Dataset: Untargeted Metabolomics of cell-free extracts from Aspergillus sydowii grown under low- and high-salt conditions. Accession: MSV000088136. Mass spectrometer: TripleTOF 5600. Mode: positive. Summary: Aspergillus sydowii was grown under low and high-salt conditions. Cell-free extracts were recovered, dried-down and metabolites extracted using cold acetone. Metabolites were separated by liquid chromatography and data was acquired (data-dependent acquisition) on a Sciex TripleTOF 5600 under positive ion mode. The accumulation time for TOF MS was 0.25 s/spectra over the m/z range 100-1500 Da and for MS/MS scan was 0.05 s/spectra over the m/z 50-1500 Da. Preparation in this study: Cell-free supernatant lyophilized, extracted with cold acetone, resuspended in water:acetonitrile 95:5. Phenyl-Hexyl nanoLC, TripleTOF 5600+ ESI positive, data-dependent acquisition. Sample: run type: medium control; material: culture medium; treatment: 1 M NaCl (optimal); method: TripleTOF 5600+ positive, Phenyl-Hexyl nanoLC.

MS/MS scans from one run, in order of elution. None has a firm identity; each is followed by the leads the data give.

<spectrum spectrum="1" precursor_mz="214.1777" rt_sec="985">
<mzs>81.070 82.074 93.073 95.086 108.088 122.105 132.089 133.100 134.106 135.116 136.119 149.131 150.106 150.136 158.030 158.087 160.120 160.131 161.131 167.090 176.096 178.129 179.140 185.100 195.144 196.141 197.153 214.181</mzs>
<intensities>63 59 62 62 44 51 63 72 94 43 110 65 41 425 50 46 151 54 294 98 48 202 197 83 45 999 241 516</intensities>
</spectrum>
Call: Fragments: 197.153 C12H21O2+, 135.116 C10H15+, 133.100 C10H13+, 95.086 C7H11+, 81.070 C6H9+. Ion formula probably C12H24NO2+. Some main peaks are unassigned, so the spectrum may be mixed.

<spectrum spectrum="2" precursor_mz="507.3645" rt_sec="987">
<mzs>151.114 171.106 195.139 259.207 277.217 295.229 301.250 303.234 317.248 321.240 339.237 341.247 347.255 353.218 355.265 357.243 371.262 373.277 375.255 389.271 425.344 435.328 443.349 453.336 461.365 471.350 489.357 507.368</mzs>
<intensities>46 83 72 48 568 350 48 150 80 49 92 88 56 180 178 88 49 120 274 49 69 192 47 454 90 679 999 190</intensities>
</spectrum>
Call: Main product ions: 489.357 C30H49O5+, 471.350 C30H47O4+, 453.336 C30H45O3+, 277.217 C18H29O2+. Ion formula probably C30H51O6+.

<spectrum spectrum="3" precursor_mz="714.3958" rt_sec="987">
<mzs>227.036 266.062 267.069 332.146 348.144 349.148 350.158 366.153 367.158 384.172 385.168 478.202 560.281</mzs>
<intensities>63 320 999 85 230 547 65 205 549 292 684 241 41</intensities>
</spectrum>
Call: Ranked ion formulas (unconfirmed): C43H56NO8+, score 0.09.

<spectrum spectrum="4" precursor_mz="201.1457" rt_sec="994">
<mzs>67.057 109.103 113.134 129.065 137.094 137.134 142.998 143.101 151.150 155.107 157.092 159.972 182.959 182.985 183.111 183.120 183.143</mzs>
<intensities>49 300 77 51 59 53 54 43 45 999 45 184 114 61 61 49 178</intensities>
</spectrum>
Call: Likely formula C11H20O3 ([M+H]+, ion C11H21O3+). A better scan would help confirm this.

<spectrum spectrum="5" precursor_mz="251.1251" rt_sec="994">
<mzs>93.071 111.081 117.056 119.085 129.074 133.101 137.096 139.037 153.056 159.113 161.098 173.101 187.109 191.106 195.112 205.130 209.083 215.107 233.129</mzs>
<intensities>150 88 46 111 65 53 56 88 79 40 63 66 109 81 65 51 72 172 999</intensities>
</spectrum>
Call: Main product ions: 215.107 C14H15O2+, 191.106 C12H15O2+, 153.056 C8H9O3+, 119.085 C9H11+, 111.081 C7H11O+, 93.071 C7H9+. Likely formula C14H18O4 ([M+H]+, ion C14H19O4+).

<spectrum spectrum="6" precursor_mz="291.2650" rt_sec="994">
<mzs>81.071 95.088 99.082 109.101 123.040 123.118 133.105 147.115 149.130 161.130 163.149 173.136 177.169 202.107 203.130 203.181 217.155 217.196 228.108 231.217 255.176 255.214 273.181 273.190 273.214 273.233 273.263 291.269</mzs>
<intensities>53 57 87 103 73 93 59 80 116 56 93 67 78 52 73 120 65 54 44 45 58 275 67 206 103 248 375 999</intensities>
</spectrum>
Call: Ion formula probably C20H35O+. A better scan would help confirm this.

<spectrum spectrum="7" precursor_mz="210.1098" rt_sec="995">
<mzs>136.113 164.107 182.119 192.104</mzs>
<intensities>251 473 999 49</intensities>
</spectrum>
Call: Main product ions: 192.104 C11H14NO2+, 182.119 C10H16NO2+, 164.107 C10H14NO+, 136.113 C9H14N+. Likely formula C11H15NO3 ([M+H]+, ion C11H16NO3+).

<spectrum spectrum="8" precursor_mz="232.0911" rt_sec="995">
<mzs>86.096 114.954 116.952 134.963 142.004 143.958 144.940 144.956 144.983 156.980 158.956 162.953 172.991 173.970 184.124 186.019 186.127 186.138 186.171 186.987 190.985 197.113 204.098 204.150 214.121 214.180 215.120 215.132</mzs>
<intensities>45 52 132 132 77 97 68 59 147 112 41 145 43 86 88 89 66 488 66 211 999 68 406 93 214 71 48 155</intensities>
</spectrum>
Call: Ion formula probably C11H15NNaO3+. This ion alone may not settle the call.

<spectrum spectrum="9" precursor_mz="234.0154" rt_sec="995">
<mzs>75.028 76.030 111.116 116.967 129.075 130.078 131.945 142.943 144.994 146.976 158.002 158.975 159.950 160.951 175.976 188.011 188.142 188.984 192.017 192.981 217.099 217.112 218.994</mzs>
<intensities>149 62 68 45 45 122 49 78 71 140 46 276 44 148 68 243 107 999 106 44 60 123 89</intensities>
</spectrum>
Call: Reads as inorganic or metal-containing ion.

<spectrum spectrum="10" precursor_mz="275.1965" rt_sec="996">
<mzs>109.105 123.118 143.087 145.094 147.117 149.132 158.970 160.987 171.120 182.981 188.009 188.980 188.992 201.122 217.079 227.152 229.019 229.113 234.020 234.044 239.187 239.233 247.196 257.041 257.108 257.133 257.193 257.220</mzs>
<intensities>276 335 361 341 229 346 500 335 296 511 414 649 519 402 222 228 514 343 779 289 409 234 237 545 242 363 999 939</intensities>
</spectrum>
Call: Ion formula probably C18H27O2+. A better scan would help confirm this.

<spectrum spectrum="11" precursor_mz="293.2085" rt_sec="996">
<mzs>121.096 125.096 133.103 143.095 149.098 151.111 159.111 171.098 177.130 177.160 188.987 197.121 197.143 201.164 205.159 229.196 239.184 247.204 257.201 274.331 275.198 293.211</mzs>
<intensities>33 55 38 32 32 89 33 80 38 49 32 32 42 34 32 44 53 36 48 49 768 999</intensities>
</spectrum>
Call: Main product ions: 247.204 C17H27O+, 229.196 C17H25+, 177.130 C12H17O+, 151.111 C10H15O+, 133.103 C10H13+, 125.096 C8H13O+. Likely formula C18H28O3 ([M+H]+, ion C18H29O3+).

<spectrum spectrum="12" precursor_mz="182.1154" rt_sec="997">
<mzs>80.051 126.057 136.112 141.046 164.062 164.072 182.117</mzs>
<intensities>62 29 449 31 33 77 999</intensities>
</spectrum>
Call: Likely formula C10H15NO2 ([M+H]+, ion C10H16NO2+). A better scan would help confirm this.
Ranked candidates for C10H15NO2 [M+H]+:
- 4-methyl-2-(1h-pyrrol-1-yl)pentanoic acid, CC(C)CC(C(=O)O)n1cccc1 (12%)
- other (88%)

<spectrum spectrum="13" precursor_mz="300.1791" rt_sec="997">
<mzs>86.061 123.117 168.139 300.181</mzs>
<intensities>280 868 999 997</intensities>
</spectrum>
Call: Ranked ion formulas (unconfirmed): C15H26NO5+, score 0.77. Top candidate: [M+H]+ of C15H25NO5. Under C15H26NO5+: assigned ions: 168.139 C10H18NO+, 123.117 C9H15+, 86.061 C4H8NO+. Mass differences fit C5H8O4 to 168.139.

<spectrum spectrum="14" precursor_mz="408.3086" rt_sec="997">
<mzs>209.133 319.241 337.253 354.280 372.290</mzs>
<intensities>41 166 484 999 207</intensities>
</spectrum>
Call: Assigned ions: 372.290 C24H38NO2+, 354.280 C24H36NO+, 337.253 C24H33O+. [M+H]+ of C24H41NO4; best candidate, uncertain: CC(CCC(N)=O)C1CCC2C3C(O)CC4CC(O)CCC4(C)C3CC(O)C12C.
Ranked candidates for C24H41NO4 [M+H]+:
- CC(CCC(N)=O)C1CCC2C3C(O)CC4CC(O)CCC4(C)C3CC(O)C12C (56%)
- CC(CCC(=O)O)C1CCC2C3C(O)CC4CC(N)CCC4(C)C3CC(O)C12C (6%)
- other (38%)

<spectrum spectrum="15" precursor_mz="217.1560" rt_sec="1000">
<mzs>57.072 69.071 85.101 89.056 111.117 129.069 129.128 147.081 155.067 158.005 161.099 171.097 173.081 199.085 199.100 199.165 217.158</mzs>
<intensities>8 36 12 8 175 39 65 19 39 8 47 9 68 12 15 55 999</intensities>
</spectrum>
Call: Low-mass fragments fit 111.117 C8H15+, 85.101 C6H13+, 69.071 C5H9+.
